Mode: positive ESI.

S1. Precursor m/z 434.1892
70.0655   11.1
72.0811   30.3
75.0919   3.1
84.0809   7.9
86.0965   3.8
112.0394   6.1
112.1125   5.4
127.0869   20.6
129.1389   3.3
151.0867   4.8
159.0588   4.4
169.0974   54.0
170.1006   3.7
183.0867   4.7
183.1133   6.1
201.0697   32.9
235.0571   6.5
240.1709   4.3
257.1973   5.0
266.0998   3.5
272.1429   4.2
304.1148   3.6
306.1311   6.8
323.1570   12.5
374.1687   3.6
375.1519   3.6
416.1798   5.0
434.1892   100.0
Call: Ion C17H32N5O4S2+, likely [M+H]+ of C17H31N5O4S2; structure open. (p = 0.86). Eluted at 0.4 min.
Peak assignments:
- 70.0655: C4H8N+
- 72.0811: C4H10N+
- 75.0919: C3H11N2+
- 84.0809: C5H10N+
- 86.0965: C5H12N+
- 112.0394: C5H6NO2+
- 112.1125: C7H14N+
- 127.0869: C6H11N2O+
- 129.1389: C7H17N2+
- 151.0867: C8H11N2O+
- 159.0588: C6H11N2OS+
- 169.0974: C8H13N2O2+
- 183.1133: C9H15N2O2+
- 240.1709: C12H22N3O2+ (C5H10N2O2S2 lost)
- 257.1973: C12H25N4O2+ (C5H7NO2S2 lost)
- 266.0998: C9H20N3O2S2+ (C8H12N2O2 lost)
- 272.1429: C12H22N3O2S+ (C5H10N2O2S lost)
- 304.1148: C12H22N3O2S2+ (C5H10N2O2 lost)
- 306.1311: C12H24N3O2S2+ (C5H8N2O2 lost)
- 323.1570: C12H27N4O2S2+ (C5H5NO2 lost)
- 374.1687: C15H28N5O2S2+ (C2H4O2 lost)
- 375.1519: C15H27N4O3S2+ (C2H5NO lost)
- 416.1798: C17H30N5O3S2+ (H2O lost)
- 434.1892: C17H32N5O4S2+ precursor

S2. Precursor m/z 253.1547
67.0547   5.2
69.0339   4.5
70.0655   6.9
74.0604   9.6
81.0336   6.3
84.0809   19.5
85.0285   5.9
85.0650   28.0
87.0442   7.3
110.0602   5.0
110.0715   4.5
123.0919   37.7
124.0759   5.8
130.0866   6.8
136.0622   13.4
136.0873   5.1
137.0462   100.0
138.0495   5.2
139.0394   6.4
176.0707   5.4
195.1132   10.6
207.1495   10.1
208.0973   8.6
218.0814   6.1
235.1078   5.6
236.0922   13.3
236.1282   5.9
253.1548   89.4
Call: Composition C13H21N2O3+; not identified further. This scan alone may not settle the call. Eluted at 0.4 min.

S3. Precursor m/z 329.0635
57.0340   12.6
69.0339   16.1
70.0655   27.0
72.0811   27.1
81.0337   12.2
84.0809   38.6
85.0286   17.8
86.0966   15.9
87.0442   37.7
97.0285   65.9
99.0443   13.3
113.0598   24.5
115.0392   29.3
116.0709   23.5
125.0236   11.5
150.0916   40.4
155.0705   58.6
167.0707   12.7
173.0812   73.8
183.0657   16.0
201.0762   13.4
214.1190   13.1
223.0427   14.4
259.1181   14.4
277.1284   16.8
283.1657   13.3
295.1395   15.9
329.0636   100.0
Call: Fragments with one fitting formula: 155.0705 C8H11O3+, 150.0916 C9H12NO+, 125.0236 C6H5O3+, 116.0709 C5H10NO2+, 115.0392 C5H7O3+, 113.0598 C6H9O2+, 99.0443 C5H7O2+, 97.0285 C5H5O2+, 87.0442 C4H7O2+, 86.0966 C5H12N+, 85.0286 C4H5O2+, 84.0809 C5H10N+, 81.0337 C5H5O+, 72.0811 C4H10N+, 70.0655 C4H8N+, 69.0339 C4H5O+, 57.0340 C3H5O+. Commonly read as 86.0966 (leucine or isoleucine immonium), 84.0809 (lysine or pipecolate immonium), 70.0655 (proline immonium), though other structures fit. Ranked ion formulas (unconfirmed): C13H17N2O4S2+ 0.15. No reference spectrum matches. Eluted at 0.4 min.

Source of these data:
Source: Homo sapiens
MS platform: Q Exactive
Study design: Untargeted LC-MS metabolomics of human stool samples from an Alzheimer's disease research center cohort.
This injection: material: stool
Title: U19 Stanford ADRC Samples
